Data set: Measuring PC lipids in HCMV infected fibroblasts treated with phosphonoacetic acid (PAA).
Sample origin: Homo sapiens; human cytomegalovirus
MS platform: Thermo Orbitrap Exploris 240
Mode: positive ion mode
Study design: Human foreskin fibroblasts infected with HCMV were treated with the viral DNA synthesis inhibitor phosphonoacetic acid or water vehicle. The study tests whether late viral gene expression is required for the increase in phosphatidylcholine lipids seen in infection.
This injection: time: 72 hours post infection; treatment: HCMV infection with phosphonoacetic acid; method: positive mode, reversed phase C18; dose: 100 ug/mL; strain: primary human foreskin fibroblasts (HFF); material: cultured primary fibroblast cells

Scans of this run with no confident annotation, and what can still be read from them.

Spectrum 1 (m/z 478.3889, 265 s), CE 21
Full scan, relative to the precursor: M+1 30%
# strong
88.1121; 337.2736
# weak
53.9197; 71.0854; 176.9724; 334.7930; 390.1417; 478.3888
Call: Best ion formula, uncertain: C29H52NO4+. Confidence 0.73.
Peaks:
  71.0854 = C5H11+
  88.1121 = C5H14N+
  337.2736 = C21H37O3+
  478.3888 = precursor

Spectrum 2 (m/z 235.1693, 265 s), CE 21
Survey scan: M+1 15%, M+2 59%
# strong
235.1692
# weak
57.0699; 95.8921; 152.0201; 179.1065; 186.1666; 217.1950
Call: Best ion formula, uncertain: C15H23O2+.

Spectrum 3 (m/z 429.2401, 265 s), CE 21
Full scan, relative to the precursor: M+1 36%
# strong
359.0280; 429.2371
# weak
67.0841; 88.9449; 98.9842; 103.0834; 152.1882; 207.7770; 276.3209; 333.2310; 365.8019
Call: Likely siloxane background ion. This scan alone may not settle the call. Confidence 0.93.

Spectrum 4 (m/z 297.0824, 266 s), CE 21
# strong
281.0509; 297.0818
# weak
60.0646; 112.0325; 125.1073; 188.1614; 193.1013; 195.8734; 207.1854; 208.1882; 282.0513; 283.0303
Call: Likely siloxane background ion. Confidence 0.95.

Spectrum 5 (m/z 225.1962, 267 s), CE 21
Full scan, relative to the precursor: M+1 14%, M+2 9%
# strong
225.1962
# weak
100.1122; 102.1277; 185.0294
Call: Likely formula C13H24N2O ([M+H]+, ion C13H25N2O+). Confidence 0.71.
Peaks:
  100.1122 = C6H14N+
  102.1277 = C6H16N+
  225.1962 = precursor
Ranked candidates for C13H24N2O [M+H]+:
  Dicyclohexylurea, O=C(NC1CCCCC1)NC1CCCCC1 0.36
  none of these 0.64

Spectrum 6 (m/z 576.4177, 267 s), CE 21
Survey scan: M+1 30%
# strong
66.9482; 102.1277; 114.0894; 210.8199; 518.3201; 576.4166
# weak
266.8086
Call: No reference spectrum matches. Tentative formulas, best first: C34H59NO4P+ (38% of fragment height).

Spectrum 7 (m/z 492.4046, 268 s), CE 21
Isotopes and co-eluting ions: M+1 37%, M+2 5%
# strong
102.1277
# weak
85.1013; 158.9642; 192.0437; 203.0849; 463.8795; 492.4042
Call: [M+H]+ of C30H53NO4; a weak lead is CCCCCCNC(=O)CCC(C)C1CCC2C3C(O)CC4CC(O)CCC4(C)C3CC(O)C12C or something close to it. Confidence 0.62.
Peaks:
  85.1013 = C6H13+
  102.1277 = C6H16N+
  492.4042 = precursor
Ranked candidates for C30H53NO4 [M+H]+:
  CCCCCCNC(=O)CCC(C)C1CCC2C3C(O)CC4CC(O)CCC4(C)C3CC(O)C12C 0.24
  CCCCCCNC(=O)CCC(C)C1CCC2C3C(O)C(O)C4CC(O)CCC4(C)C3CCC12C (in silico) 0.04
  none of these 0.72

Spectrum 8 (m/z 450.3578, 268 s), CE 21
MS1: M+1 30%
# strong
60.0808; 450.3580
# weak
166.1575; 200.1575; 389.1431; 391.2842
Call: Best ion formula, uncertain: C27H48NO4+. Confidence 0.89.
Peaks:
  60.0808 = C3H10N+
  391.2842 = C24H39O4+ loss of C3H9N
  450.3580 = precursor

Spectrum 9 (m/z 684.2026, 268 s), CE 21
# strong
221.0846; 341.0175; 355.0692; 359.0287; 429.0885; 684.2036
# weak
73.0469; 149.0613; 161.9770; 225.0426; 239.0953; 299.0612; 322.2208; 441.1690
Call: Likely siloxane background ion. Confidence 0.95.

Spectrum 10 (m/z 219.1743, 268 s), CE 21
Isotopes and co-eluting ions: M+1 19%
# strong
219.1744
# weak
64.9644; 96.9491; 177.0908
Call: Best ion formula, uncertain: C15H23O+. This scan alone may not settle the call.

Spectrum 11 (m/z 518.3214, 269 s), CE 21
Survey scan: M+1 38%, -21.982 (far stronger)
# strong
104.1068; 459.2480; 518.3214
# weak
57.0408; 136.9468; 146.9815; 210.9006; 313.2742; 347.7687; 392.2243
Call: Likely the lipid LPC 16:0 (C24H50NO7P, [M+Na]+). Confidence 0.71.
Peaks:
  104.1068 = C5H14NO+
  146.9815 = C2H5NaO4P+
  313.2742 = C19H37O3+
  459.2480 = C21H41NaO7P+ loss of C3H9N
  518.3214 = precursor

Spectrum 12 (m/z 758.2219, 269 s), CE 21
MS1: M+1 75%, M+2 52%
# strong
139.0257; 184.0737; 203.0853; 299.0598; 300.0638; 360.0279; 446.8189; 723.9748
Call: Likely siloxane background ion. This scan alone may not settle the call. Confidence 0.93.

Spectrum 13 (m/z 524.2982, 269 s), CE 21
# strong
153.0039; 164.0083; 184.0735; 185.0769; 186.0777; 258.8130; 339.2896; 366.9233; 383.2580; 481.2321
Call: Likely formula C24H46NO9P ([M+H]+, ion C24H47NO9P+). Class: Glycerophospholipids. Confidence 0.89. The spectrum may be mixed.
Peaks:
  184.0735 = C5H15NO4P+
  339.2896 = C21H39O3+
  383.2580 = C21H38NO3P+•

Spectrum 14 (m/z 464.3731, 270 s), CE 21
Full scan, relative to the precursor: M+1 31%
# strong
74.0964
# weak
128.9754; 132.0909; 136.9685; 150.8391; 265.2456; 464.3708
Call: Best ion formula, uncertain: C28H50NO4+. This scan alone may not settle the call. Confidence 0.85.
Peaks:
  74.0964 = C4H12N+
  464.3708 = precursor

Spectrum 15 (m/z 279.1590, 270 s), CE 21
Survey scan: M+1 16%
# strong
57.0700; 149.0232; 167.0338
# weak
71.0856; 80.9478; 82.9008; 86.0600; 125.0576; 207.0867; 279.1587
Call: [M+H]+ of C16H22O4; best candidate, uncertain: MEHP, CCCCC(CC)COC(=O)c1ccccc1C(=O)O. Class: Benzene and substituted derivatives. Confidence 0.67.
Peaks:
  57.0700 = C4H9+
  71.0856 = C5H11+
  149.0232 = C8H5O3+
  167.0338 = C8H7O4+
  279.1587 = precursor
Ranked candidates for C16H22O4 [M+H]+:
  MEHP, CCCCC(CC)COC(=O)c1ccccc1C(=O)O 0.67
  Octyl hydrogen phthalate, CCCCCCCCOC(=O)c1ccccc1C(=O)O 0.04
  none of these 0.29

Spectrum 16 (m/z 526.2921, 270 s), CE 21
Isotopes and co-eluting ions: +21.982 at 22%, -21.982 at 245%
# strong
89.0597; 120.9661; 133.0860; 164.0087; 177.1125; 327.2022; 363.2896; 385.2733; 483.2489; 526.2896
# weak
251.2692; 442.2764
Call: A weak lead: PE O-20:3, C25H46NO7P, [M+Na]+. Confidence 0.52.
Peaks:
  164.0087 = C2H8NNaO4P+
  363.2896 = C23H39O3+
  483.2489 = C23H41NaO7P+ loss of C2H5N
  526.2896 = precursor

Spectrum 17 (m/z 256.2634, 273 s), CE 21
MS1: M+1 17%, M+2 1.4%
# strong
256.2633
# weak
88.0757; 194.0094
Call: Best ion formula, uncertain: C16H34NO+. This scan alone may not settle the call.

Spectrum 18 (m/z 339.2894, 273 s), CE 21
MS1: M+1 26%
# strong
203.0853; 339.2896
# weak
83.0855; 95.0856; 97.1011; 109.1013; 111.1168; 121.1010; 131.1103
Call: Ion formula C21H39O3+; adduct and structure open. Confidence 0.98.
Peaks:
  83.0855 = C6H11+
  95.0856 = C7H11+
  97.1011 = C7H13+
  109.1013 = C8H13+
  111.1168 = C8H15+
  121.1010 = C9H13+
  339.2896 = precursor

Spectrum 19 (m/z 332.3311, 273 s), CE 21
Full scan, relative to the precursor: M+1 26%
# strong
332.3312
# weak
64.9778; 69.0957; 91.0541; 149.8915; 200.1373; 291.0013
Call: Ion formula C23H42N+; adduct and structure open. This scan alone may not settle the call.

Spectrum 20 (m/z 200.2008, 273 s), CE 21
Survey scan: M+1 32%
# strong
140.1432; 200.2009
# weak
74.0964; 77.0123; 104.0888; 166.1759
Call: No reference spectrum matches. No formula scored well.

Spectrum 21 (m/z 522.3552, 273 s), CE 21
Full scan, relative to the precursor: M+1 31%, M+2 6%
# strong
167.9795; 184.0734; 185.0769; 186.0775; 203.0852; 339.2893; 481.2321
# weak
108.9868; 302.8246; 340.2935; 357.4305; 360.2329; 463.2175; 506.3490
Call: Ion formula C26H53NO7P+; adduct and structure open. Class: Glycerophospholipids. This scan alone may not settle the call. Confidence 0.95.
Peaks:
  184.0734 = C5H15NO4P+
  203.0852 = C16H11+
  339.2893 = C21H39O3+

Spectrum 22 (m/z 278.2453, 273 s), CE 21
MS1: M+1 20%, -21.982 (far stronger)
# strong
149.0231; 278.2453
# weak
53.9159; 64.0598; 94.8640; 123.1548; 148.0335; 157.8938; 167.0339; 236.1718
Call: Ion formula C16H33NNaO+; adduct and structure open. Another ion of the same compound would help confirm this.

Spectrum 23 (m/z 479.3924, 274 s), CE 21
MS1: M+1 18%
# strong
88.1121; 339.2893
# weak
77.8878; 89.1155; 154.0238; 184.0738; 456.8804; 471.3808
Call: Best ion formula, uncertain: C29H52NO4+. The selected precursor is its M+1 isotope peak. Confidence 0.76.

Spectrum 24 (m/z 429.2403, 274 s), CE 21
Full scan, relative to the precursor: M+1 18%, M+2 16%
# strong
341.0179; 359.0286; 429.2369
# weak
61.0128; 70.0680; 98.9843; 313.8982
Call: Likely siloxane background ion. This scan alone may not settle the call. Confidence 0.93.

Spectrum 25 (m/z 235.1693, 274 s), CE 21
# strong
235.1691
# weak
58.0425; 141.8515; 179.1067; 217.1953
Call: Best ion formula, uncertain: C15H23O2+.

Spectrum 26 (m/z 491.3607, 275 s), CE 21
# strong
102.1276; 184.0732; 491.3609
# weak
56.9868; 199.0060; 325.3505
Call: Best ion formula, uncertain: C25H52N2O5P+. Confidence 0.54.
Peaks:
  102.1276 = C6H16N+
  184.0732 = C5H15NO4P+
  491.3609 = precursor

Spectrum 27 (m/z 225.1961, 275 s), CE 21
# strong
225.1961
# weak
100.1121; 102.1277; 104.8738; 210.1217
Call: Likely formula C13H24N2O ([M+H]+, ion C13H25N2O+). Confidence 0.78.
Peaks:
  100.1121 = C6H14N+
  102.1277 = C6H16N+
  225.1961 = precursor
Ranked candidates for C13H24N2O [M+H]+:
  Dicyclohexylurea, O=C(NC1CCCCC1)NC1CCCCC1 0.36
  none of these 0.64

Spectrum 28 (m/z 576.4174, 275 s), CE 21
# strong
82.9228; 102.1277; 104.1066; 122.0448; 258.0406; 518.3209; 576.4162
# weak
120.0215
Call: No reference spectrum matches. No formula scored well.

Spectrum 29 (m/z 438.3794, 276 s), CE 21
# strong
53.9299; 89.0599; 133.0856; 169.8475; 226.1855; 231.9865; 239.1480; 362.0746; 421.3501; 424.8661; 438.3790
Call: Best ion formula, uncertain: C23H52NO6+. This scan alone may not settle the call.
